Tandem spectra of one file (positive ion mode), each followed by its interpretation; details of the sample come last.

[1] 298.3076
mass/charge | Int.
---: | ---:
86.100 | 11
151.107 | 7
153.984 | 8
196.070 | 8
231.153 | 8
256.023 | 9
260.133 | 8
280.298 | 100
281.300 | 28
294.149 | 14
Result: Neutral losses: H2O to 280.298. Ion formula probably C19H40NO+. This scan alone may not settle the call. tR 454 s.

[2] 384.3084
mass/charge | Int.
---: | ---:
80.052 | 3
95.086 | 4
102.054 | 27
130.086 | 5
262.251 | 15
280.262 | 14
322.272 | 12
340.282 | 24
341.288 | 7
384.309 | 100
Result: Ion formula probably C22H42NO4+. tR 449 s.

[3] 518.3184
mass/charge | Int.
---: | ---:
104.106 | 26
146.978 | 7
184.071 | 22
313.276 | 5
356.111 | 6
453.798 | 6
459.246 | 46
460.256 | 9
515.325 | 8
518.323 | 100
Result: Neutral losses: C3H9N to 459.246. Tentatively the lipid LPC 16:0 (C24H50NO7P, [M+Na]+). tR 454 s.

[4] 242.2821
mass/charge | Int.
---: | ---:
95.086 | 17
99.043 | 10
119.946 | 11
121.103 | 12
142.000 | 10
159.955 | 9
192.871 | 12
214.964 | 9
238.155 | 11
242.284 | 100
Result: Ion formula probably C16H36N+. This scan alone may not settle the call. tR 463 s.

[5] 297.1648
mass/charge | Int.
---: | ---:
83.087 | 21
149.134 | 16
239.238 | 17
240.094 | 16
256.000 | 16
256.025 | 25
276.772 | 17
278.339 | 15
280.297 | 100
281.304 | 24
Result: By mass alone: 149.134 C11H17+, 83.087 C6H11+. tR 452 s.

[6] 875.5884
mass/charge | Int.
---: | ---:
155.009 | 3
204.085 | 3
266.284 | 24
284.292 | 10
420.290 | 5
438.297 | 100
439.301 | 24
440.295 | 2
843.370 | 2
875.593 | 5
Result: Ion formula probably C42H89N2O12P2+. tR 465 s.

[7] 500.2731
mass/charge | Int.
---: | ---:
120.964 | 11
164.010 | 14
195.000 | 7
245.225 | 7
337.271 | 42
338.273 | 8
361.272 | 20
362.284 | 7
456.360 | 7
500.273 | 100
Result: Tentatively the lipid LPE 18:2 (C23H44NO7P, [M+Na]+). This scan alone may not settle the call. tR 425 s.

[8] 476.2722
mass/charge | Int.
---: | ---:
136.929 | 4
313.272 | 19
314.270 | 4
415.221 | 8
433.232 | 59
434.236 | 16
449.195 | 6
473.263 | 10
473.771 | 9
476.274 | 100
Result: Probably LPE 16:0, C21H44NO7P, as [M+Na]+. tR 450 s.

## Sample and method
Sample origin: Mus musculus
Mass spectrometer: maXis
Strain: C57Bl/6
Health: NASH,lean, adenomas
Material: feces
Method: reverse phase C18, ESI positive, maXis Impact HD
Time: 11 months
Extract: ethanol-water (9:1)
Genotype: wild type
Treatment: normal chow diet
Antibiotics: none
Study: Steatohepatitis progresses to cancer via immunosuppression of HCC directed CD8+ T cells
